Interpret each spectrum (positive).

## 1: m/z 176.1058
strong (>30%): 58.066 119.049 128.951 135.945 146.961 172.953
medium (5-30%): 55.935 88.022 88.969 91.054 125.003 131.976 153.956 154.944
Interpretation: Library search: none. Formula: undetermined. By mass alone: 91.054 C7H7+, 58.066 C3H8N+. RT 4 s.

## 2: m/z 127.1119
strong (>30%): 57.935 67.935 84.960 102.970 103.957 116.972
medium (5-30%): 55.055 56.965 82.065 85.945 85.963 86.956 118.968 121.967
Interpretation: Likely formula C8H14O ([M+H]+, ion C8H15O+). Some main peaks are unassigned, so the spectrum may be mixed. RT 4 s.

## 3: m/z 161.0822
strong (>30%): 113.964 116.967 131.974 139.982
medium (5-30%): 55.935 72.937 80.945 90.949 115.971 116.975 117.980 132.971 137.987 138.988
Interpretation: Reads as inorganic or metal-containing ion. RT 4 s.

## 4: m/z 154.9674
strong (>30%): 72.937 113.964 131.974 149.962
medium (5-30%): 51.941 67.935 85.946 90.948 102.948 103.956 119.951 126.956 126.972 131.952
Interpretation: Reads as inorganic or metal-containing ion. RT 7 s.

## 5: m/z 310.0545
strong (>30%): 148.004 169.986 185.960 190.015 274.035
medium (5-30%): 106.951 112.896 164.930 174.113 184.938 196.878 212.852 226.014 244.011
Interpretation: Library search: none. Formula: undetermined. Losses from the precursor: 2 H2O to 274.035. RT 19 s.

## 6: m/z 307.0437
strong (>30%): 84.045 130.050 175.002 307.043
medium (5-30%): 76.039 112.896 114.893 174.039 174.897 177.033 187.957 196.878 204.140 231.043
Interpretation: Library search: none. Formula: undetermined. Losses from the precursor: C5H8O4 to 175.002. By mass alone: 130.050 C5H8NO3+, 84.045 C4H6NO+, 76.039 C2H6NO2+. RT 20 s.

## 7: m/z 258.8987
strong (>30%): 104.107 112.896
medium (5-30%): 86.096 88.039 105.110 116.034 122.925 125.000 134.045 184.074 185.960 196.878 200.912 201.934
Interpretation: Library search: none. Formula: undetermined. RT 20 s.

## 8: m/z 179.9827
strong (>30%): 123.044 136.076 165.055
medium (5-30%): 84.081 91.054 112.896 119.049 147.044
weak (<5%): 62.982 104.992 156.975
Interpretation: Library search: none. Formula: undetermined. RT 21 s.

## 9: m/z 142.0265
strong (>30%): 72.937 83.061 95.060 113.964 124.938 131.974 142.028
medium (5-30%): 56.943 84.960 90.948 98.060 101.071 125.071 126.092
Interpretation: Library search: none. Formula: undetermined. RT 21 s.

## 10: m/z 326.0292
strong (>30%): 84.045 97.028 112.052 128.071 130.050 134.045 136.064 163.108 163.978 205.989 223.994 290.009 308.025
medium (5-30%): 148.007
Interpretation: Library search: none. Candidate ion formulas, none certain: C8H12N3O9S+ 0.09. Losses from the precursor: 2 H2O to 290.009, C6H10O5 to 163.978. By mass alone: 130.050 C5H8NO3+, 84.045 C4H6NO+. RT 26 s.

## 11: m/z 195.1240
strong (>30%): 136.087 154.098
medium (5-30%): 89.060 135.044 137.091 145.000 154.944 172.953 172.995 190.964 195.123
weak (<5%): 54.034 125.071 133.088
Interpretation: Ion formula probably C9H15N4O+. RT 30 s.
Peaks: 54.034 = C3H4N+; 125.071 = C6H9N2O+ (loss of C3H6N2); 136.087 = C7H10N3+ (loss of C2H5NO); 154.098 = C7H12N3O+ (loss of C2H3N); 195.123 = C9H15N4O+ precursor

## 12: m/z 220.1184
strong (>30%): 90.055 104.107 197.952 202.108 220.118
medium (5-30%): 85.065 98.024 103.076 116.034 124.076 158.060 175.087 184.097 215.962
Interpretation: Tentatively pantothenic acid, CC(C)(CO)C(O)C(=O)NCCC(=O)O (C9H17NO5, [M+H]+). RT 32 s.
Candidates for C9H17NO5 [M+H]+, with the chance of each: pantothenic acid, CC(C)(CO)C(O)C(=O)NCCC(=O)O, p=0.64; CC(C)(CO)C(O)C(=O)OCCC(N)=O, p=0.09; 3-[(2,4-dihydroxy-4-methylpentanoyl)amino]propanoic acid, CC(C)(O)CC(O)C(=O)NCCC(=O)O, p=0.05; CC(O)C(C)(CO)C(=O)NCCC(=O)O (in silico), p=0.03; not listed, p=0.19
Peaks: 85.065 = C5H9O+; 90.055 = C3H8NO2+; 98.024 = C4H4NO2+; 103.076 = C5H11O2+; 104.107 = C5H14NO+; 116.034 = C4H6NO3+; 124.076 = C7H10NO+ (loss of C2H8O4); 184.097 = C9H14NO3+ (loss of 2 H2O); 202.108 = C9H16NO4+ (loss of H2O); 220.118 = C9H18NO5+ precursor

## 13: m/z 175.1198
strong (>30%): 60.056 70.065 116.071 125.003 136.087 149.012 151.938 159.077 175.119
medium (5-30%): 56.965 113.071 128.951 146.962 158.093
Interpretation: Tentatively Arginine, NC(N)=NCCCC(N)C(=O)O or a related isomer (C6H14N4O2, [M+H]+). Some main peaks are unassigned, so the spectrum may be mixed. RT 39 s.

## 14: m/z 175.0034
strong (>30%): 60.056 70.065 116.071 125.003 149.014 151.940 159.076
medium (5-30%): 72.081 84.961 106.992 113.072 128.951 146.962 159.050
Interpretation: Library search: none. Formula: undetermined. RT 51 s.

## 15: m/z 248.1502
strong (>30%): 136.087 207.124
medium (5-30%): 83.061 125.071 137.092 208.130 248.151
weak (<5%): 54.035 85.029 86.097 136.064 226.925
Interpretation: Ion formula C11H22NO5+; adduct and structure open. A better scan would help confirm this. RT 52 s.
Peaks: 85.029 = C4H5O2+; 86.097 = C5H12N+; 136.087 = C9H12O+•; 207.124 = C9H19O5+ (loss of C2H3N); 248.151 = C11H22NO5+ precursor

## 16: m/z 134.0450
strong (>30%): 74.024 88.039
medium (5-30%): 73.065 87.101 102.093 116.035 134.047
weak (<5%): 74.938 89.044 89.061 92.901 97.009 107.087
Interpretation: Likely Aspartic acid, NC(CC(=O)O)C(=O)O (C4H7NO4, [M+H]+). Likely class: Carboxylic acids and derivatives. RT 58 s.
Candidates for C4H7NO4 [M+H]+, with the chance of each: Aspartic acid, NC(CC(=O)O)C(=O)O, p=0.79; not listed, p=0.21
Peaks: 74.024 = C2H4NO2+ (loss of C2H4O2); 88.039 = C3H6NO2+ (loss of CH2O2); 116.035 = C4H6NO3+ (loss of H2O)

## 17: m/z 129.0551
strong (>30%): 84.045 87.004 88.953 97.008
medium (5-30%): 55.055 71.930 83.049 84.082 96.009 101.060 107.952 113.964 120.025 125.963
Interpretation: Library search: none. Formula: undetermined. Losses from the precursor: CH2O2 to 83.049, C2H2O3 to 55.055. By mass alone: 84.045 C4H6NO+, 55.055 C4H7+. RT 59 s.

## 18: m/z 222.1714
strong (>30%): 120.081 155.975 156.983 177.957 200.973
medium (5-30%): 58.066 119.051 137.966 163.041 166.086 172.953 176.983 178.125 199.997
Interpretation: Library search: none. Formula: undetermined. By mass alone: 58.066 C3H8N+. RT 62 s.

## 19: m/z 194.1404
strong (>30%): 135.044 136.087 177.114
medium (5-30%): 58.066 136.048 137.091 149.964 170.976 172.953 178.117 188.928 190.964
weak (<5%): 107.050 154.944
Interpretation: Likely formula C9H15N5 ([M+H]+, ion C9H16N5+). RT 68 s.
Peaks: 58.066 = C3H8N+; 136.087 = C7H10N3+ (loss of C2H6N2)

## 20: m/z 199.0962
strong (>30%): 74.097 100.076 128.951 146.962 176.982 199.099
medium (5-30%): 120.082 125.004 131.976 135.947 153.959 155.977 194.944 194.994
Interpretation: Ion formula probably C9H12N4Na+. This ion alone may not settle the call. Some main peaks are unassigned, so the spectrum may be mixed. RT 68 s.

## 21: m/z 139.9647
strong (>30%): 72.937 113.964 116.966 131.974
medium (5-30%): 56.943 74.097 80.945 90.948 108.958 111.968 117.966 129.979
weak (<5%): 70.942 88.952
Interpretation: Reads as inorganic or metal-containing ion. RT 77 s.

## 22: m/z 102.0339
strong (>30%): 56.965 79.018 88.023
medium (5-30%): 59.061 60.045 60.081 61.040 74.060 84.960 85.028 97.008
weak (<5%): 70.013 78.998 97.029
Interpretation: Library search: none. Formula: undetermined. RT 82 s.

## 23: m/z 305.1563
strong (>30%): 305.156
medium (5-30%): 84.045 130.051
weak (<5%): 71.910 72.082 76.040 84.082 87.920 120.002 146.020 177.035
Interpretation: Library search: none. Formula: undetermined. By mass alone: 84.082 C5H10N+, 84.045 C4H6NO+, 76.040 C2H6NO2+, 72.082 C4H10N+. RT 96 s.

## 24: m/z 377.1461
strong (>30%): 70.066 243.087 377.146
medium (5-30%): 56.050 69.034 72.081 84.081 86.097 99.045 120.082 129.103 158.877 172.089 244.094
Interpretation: Likely Riboflavin, Cc1cc2nc3c(=O)[nH]c(=O)nc-3n(CC(O)C(O)C(O)CO)c2cc1C (C17H20N4O6, [M+H]+). Likely class: Pteridines and derivatives. RT 128 s.
Candidates for C17H20N4O6 [M+H]+, with the chance of each: Riboflavin, Cc1cc2nc3c(=O)[nH]c(=O)nc-3n(CC(O)C(O)C(O)CO)c2cc1C, p=0.85; not listed, p=0.15
Peaks: 56.050 = C3H6N+; 69.034 = C4H5O+; 70.066 = C4H8N+; 72.081 = C4H10N+; 84.081 = C5H10N+; 86.097 = C5H12N+; 99.045 = C5H7O2+; 120.082 = C8H10N+; 129.103 = C6H13N2O+; 244.094 = C9H14N3O5+; 377.146 = C17H21N4O6+ precursor

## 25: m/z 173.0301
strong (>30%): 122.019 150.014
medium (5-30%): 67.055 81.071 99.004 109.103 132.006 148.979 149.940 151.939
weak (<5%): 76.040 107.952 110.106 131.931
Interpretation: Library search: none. Formula: undetermined. RT 132 s.

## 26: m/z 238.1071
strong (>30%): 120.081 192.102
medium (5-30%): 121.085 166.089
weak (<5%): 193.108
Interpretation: Tentatively N-lactoyl-phenylalanine, CC(O)C(=O)NC(Cc1ccccc1)C(=O)O (C12H15NO4, [M+H]+). Likely class: Carboxylic acids and derivatives. RT 151 s.
Candidates for C12H15NO4 [M+H]+, with the chance of each: N-lactoyl-phenylalanine, CC(O)C(=O)NC(Cc1ccccc1)C(=O)O, p=0.60; 3-hydroxypropionyl phenylalanine, O=C(CCO)NC(Cc1ccccc1)C(=O)O, p=0.07; not listed, p=0.33
Peaks: 120.081 = C8H10N+; 192.102 = C11H14NO2+ (loss of CH2O2)

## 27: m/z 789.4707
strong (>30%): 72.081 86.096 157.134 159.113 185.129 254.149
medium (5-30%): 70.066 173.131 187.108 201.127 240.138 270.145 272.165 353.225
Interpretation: Tentatively CC(C)CC(N)C(=O)NC(C)C(=O)NC(CO)C(=O)NC(C(=O)NC(CO)C(=O)NC(C(=O)NC(C(=O)NC(CC(C)C)C(=O)O)C(C)C)C(C)O)C(C)C or a related isomer (C35H64N8O12, [M+H]+). RT 163 s.
Candidates for C35H64N8O12 [M+H]+, with the chance of each: CC(C)CC(N)C(=O)NC(C)C(=O)NC(CO)C(=O)NC(C(=O)NC(CO)C(=O)NC(C(=O)NC(C(=O)NC(CC(C)C)C(=O)O)C(C)C)C(C)O)C(C)C, p=0.55; not listed, p=0.45
Peaks: 70.066 = C4H8N+; 72.081 = C4H10N+; 86.096 = C5H12N+; 157.134 = C8H17N2O+; 159.113 = C7H15N2O2+; 185.129 = C9H17N2O2+; 187.108 = C8H15N2O3+; 201.127 = C14H17O+; 240.138 = C16H18NO+; 254.149 = C12H20N3O3+; 272.165 = C17H22NO2+

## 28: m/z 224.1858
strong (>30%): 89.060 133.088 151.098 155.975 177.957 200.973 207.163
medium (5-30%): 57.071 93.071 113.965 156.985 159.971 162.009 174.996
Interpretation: [M+NH4]+ of C10H22O4: Triethylene glycol monobutyl ether, CCCCOCCOCCOCCO. Some main peaks are unassigned, so the spectrum may be mixed. RT 168 s.

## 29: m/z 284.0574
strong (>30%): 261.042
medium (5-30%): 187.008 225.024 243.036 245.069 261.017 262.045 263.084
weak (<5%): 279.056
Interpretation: Ion formula probably C10H15NNaO5S+. A better scan would help confirm this. Some main peaks are unassigned, so the spectrum may be mixed. RT 171 s.

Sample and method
Source: Mus musculus
MS platform: Q-Exactive
Preparation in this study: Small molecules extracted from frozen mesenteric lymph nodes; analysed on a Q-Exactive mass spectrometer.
Latitude and longitude as deposited: 32.84 N, 117.26 W
Medium: high-fat diet
Genotype: LDLR knockout
Treatment: room air control
Time: 6 weeks
Material: mesenteric lymph node
Title: Mouse Mesenteric Lymph Node Metabolites
MassIVE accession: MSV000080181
